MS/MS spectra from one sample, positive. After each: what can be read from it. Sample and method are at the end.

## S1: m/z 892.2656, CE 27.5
- strong: 422.1230 [C23H20NO7+], 584.1755 [C29H30NO12+]
- medium: 135.0440 [C8H7O2+], 151.0389 [C8H7O3+], 163.0389 [C9H7O3+], 168.0291 [C7H6NO4+], 230.0444 [C12H8NO4+], 244.0238, 318.0604 [C15H12NO7+], 334.1068 [C20H16NO4+], 348.0862 [C20H14NO5+], 376.1181 [C22H18NO5+], 404.1123 [C23H18NO6+], 746.2068
What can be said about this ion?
Ion formula probably C44H46NO19+. Confidence 0.65.

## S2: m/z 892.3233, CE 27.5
- strong: 97.0289 [C5H5O2+], 117.0337 [C8H5O+], 137.0597 [C8H9O2+], 145.0284 [C9H5O2+], 177.0546 [C10H9O3+]
- medium: 119.0493 [C8H7O+], 133.0284 [C8H5O2+], 147.0440 [C9H7O2+], 149.0597 [C9H9O2+], 167.0341 [C8H7O4+], 201.0545 [C12H9O3+], 245.0808 [C14H13O4+], 325.1068 [C19H17O5+], 355.1174 [C20H19O6+]
Annotation?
Ion formula probably C42H54NO20+. Confidence 0.60.

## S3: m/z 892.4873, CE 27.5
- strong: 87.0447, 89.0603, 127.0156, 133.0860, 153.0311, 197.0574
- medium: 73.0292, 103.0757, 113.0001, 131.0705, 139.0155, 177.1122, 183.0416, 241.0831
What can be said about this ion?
Fragments with one fitting formula: 133.0860 C6H13O3+, 131.0705 C6H11O3+, 103.0757 C5H11O2+, 89.0603 C4H9O2+, 87.0447 C4H7O2+. Possible markers: 133.0860 (polyethylene glycol unit), 89.0603 (polyethylene glycol unit). No confident formula. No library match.

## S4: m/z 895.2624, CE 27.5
- strong: 465.1361 [C20H26NaO11+]
- medium: 216.0756, 217.0831 [C11H14NaO3+], 421.1464 [C19H26NaO9+]
- weak: 379.1358 [C17H24NaO8+], 453.1155 [C22H22NaO9+], 466.1388
Which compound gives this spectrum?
Ion formula probably C42H48NaO20+. Confidence 0.86.

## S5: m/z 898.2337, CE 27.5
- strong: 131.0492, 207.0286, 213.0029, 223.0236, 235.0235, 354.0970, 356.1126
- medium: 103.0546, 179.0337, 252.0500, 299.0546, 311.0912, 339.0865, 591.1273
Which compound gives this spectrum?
Fragments with one fitting formula: 103.0546 C8H7+. No confident formula. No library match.

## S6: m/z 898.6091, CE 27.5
- strong: 71.0863 [C5H11+], 87.0446 [C4H7O2+], 89.0602 [C4H9O2+], 133.0859 [C6H13O3+]
- medium: 85.1018 [C6H13+], 91.0547 [C7H7+], 121.0650 [C8H9O+], 131.0703 [C6H11O3+], 147.0806 [C10H11O+], 175.0967 [C8H15O4+], 177.1121 [C8H17O4+], 247.2058 [C17H27O+], 291.2316 [C19H31O2+], 898.6122 [C45H88NO16+ precursor]
Annotation?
[M+NH4]+ of C45H84O16; a weak lead is CCCCCCCCCc1ccc(OCCOCCOCCOCCOCCOCCOCCOCCOCCOCCOCCOCCOCCOCCOCCO)cc1 or something close to it. Confidence 0.52.
Possible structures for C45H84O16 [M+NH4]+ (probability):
- 39% CCCCCCCCCc1ccc(OCCOCCOCCOCCOCCOCCOCCOCCOCCOCCOCCOCCOCCOCCOCCO)cc1
- 4% CCC(C)CCC(CC)c1ccc(OCCOCCOCCOCCOCCOCCOCCOCCOCCOCCOCCOCCOCCOCCOCCO)cc1
- 57% not listed

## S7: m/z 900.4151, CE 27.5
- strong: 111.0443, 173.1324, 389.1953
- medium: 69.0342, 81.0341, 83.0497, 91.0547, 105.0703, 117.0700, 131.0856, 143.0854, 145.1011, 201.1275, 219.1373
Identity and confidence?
Fragments with one fitting formula: 173.1324 C13H17+, 145.1011 C11H13+, 143.0854 C11H11+, 131.0856 C10H11+, 117.0700 C9H9+, 111.0443 C6H7O2+, 105.0703 C8H9+, 91.0547 C7H7+, 83.0497 C5H7O+, 81.0341 C5H5O+. No confident formula. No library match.

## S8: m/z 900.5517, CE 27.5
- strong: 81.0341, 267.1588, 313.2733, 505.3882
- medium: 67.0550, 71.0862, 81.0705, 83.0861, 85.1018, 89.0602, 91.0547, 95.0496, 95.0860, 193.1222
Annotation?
Fragments with one fitting formula: 95.0860 C7H11+, 95.0496 C6H7O+, 91.0547 C7H7+, 89.0602 C4H9O2+, 85.1018 C6H13+, 83.0861 C6H11+, 81.0705 C6H9+, 81.0341 C5H5O+. No confident formula. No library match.

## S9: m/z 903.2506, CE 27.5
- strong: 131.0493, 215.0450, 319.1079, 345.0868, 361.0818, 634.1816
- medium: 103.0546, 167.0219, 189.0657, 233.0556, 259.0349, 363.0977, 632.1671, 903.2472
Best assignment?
Fragments with one fitting formula: 103.0546 C8H7+. No confident formula. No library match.

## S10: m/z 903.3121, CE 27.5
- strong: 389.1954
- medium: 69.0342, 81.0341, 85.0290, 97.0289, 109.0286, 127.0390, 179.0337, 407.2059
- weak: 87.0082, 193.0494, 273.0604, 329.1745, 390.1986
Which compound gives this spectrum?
Fragments with one fitting formula: 127.0390 C6H7O3+, 109.0286 C6H5O2+, 97.0289 C5H5O2+, 85.0290 C4H5O2+, 81.0341 C5H5O+. No confident formula. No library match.

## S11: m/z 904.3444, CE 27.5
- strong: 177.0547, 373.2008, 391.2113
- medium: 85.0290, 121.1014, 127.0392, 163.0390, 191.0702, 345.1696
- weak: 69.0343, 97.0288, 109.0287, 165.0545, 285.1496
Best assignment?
Fragments with one fitting formula: 127.0392 C6H7O3+, 121.1014 C9H13+, 85.0290 C4H5O2+. No confident formula. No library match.

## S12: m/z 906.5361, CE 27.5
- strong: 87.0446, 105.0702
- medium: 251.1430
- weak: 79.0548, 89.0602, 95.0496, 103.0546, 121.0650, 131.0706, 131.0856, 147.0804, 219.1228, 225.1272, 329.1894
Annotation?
Fragments with one fitting formula: 105.0702 C8H9+, 87.0446 C4H7O2+. No confident formula. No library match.

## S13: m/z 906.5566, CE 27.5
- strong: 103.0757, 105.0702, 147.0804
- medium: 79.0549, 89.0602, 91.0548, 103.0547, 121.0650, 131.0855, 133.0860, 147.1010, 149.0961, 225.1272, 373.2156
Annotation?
Fragments with one fitting formula: 149.0961 C10H13O+, 133.0860 C6H13O3+, 131.0855 C10H11+, 121.0650 C8H9O+, 105.0702 C8H9+, 103.0757 C5H11O2+, 103.0547 C8H7+, 91.0548 C7H7+, 89.0602 C4H9O2+, 79.0549 C6H7+. No confident formula. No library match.

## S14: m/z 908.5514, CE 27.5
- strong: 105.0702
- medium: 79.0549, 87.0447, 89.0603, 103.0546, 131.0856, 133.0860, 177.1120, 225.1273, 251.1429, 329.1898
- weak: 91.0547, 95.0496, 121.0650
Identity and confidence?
Fragments with one fitting formula: 133.0860 C6H13O3+, 131.0856 C10H11+, 105.0702 C8H9+, 103.0546 C8H7+, 89.0603 C4H9O2+, 87.0447 C4H7O2+, 79.0549 C6H7+. Possible markers: 133.0860 (polyethylene glycol unit), 89.0603 (polyethylene glycol unit). No confident formula. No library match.

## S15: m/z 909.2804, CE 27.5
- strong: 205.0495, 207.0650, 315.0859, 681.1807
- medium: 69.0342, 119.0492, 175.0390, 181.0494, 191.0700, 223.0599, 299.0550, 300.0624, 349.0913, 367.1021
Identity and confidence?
No confident formula. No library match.

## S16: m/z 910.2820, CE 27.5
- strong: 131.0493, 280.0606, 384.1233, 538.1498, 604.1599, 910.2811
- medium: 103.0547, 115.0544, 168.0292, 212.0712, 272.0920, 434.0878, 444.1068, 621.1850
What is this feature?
Fragments with one fitting formula: 115.0544 C9H7+, 103.0547 C8H7+. No confident formula. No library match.

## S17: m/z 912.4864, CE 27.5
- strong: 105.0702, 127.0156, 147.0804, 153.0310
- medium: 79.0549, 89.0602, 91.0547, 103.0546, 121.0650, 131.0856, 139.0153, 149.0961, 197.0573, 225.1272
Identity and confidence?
Fragments with one fitting formula: 149.0961 C10H13O+, 131.0856 C10H11+, 121.0650 C8H9O+, 105.0702 C8H9+, 103.0546 C8H7+, 91.0547 C7H7+, 89.0602 C4H9O2+, 79.0549 C6H7+. No confident formula. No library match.

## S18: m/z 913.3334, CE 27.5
- strong: 589.2275 [C30H37O12+]
- medium: 121.0286 [C7H5O2+], 239.0701 [C15H11O3+], 251.0701 [C16H11O3+], 363.1587 [C23H23O4+], 407.1388 [C13H27O14+], 433.1648 [C26H25O6+], 435.1815 [C26H27O6+], 451.1752 [C26H27O7+], 461.1588 [C27H25O7+], 479.1701 [C27H27O8+], 497.1804 [C27H29O9+], 527.2277 [C29H35O9+], 571.2173 [C30H35O11+]
What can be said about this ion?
Likely formula C42H56O22 ([M+H]+, ion C42H57O22+). Confidence 0.77.

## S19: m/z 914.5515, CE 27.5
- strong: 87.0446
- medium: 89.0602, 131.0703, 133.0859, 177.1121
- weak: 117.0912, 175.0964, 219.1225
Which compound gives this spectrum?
Fragments with one fitting formula: 133.0859 C6H13O3+, 131.0703 C6H11O3+, 89.0602 C4H9O2+, 87.0446 C4H7O2+. Possible markers: 133.0859 (polyethylene glycol unit), 89.0602 (polyethylene glycol unit). No confident formula. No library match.

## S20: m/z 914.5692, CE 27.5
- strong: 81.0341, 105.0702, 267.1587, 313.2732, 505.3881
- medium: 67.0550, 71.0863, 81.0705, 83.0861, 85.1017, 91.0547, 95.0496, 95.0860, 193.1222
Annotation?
Fragments with one fitting formula: 105.0702 C8H9+, 95.0860 C7H11+, 95.0496 C6H7O+, 91.0547 C7H7+, 85.1017 C6H13+, 83.0861 C6H11+, 81.0705 C6H9+, 81.0341 C5H5O+. No confident formula. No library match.

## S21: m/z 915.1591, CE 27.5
- strong: 293.0419 [C15H10NaO5+], 469.0742 [C21H18NaO11+]
- medium: 271.0601 [C15H11O5+], 563.0822
- weak: 470.0775
Best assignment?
Ion formula probably C42H36NaO22+. Confidence 0.84.

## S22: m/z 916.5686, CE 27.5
- strong: 89.0603 [C4H9O2+ from *CCOCCO], 133.0860 [C6H13O3+ from *CCOCCOCCO]
- medium: 87.0446 [C4H7O2+], 131.0703 [C6H11O3+], 175.0966 [C8H15O4+], 177.1121 [C8H17O4+ from *CCOCCOCCOCCO]
- weak: 73.0291, 73.0657, 117.0911, 221.1381
Best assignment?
Likely OCCOCCOCCOCCOCCOCCOCCOCCOCCOCCOCCOCCOCCOCCOCCOCCOCCOCCOCCOCCO (C40H82O21, [M+NH4]+). Class: Organooxygen compounds. Confidence 0.77.
Possible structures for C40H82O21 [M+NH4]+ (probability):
- 77% OCCOCCOCCOCCOCCOCCOCCOCCOCCOCCOCCOCCOCCOCCOCCOCCOCCOCCOCCOCCO
- 23% not listed

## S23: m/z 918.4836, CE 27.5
- strong: 313.1793 [C20H25O3+], 373.2005 [C22H29O5+], 468.2591 [C24H38NO8+]
- medium: 119.0856 [C9H11+], 145.1011 [C11H13+], 157.1013 [C12H13+], 169.1015 [C13H13+], 171.1168 [C13H15+], 187.1481 [C14H19+], 207.1166 [C16H15+], 211.1478 [C16H19+], 235.1487 [C18H19+], 295.1687 [C20H23O2+], 331.1895
What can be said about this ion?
Ion formula probably C48H72NO16+. Confidence 0.81.

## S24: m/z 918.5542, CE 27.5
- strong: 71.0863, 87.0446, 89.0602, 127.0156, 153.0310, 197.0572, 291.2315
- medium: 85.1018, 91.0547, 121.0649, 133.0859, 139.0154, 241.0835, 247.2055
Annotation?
Fragments with one fitting formula: 133.0859 C6H13O3+, 121.0649 C8H9O+, 91.0547 C7H7+, 89.0602 C4H9O2+, 87.0446 C4H7O2+, 85.1018 C6H13+. Possible markers: 133.0859 (polyethylene glycol unit), 91.0547 (benzyl or tropylium), 89.0602 (polyethylene glycol unit). No confident formula. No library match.

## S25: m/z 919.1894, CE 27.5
- strong: 295.0574 [C15H12NaO5+], 471.0896 [C21H20NaO11+]
- medium: 131.0493 [C9H7O+]
- weak: 103.0548, 199.0210 [C6H8NaO6+], 472.0916, 567.1128
Annotation?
Ion formula probably C42H40NaO22+. Confidence 0.82.

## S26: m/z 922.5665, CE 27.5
- strong: 105.0702 [C8H9+]
- medium: 79.0548 [C6H7+], 103.0546 [C8H7+], 103.0757 [C5H11O2+], 147.1014 [C7H15O3+], 251.1430 [C18H19O+], 329.1893 [C24H25O+]
- weak: 89.0603, 91.0547, 95.0496, 131.0856 [C10H11+], 133.0859, 225.1273 [C16H17O+], 922.5696 [C53H80NO12+ precursor]
What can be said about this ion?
Ion formula probably C53H80NO12+. Confidence 0.65.

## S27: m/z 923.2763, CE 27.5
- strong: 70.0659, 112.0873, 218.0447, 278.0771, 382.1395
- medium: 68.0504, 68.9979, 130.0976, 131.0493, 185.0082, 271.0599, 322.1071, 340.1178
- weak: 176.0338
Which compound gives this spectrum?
Fragments with one fitting formula: 130.0976 C5H12N3O+, 112.0873 C5H10N3+. No confident formula. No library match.

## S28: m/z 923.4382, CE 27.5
- strong: 473.2140 [C24H34NaO8+]
- weak: 413.1929 [C22H30NaO6+], 474.2177
What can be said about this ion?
Ion formula probably C48H68NaO16+. Class: Carboxylic acids and derivatives. Confidence 0.79.

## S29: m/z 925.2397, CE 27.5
- strong: 151.0389 [C8H7O3+], 301.0703 [C16H13O6+]
- medium: 169.0494 [C8H9O4+], 183.0287 [C8H7O5+], 286.0468 [C15H10O6+•]
- weak: 65.0393, 81.0341 [C5H5O+], 111.0444, 168.0053, 186.0157, 295.0810 [C14H15O7+], 302.0736, 313.0913 [C14H17O8+]
Which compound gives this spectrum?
Ion formula probably C44H45O22+. Confidence 0.64.

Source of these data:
Species named by the depositors: Scutellaria barbata
Instrument: Q Exactive
Study: Reference metabolome of Scutellaria barbata, several tissues, redundant spectra removed
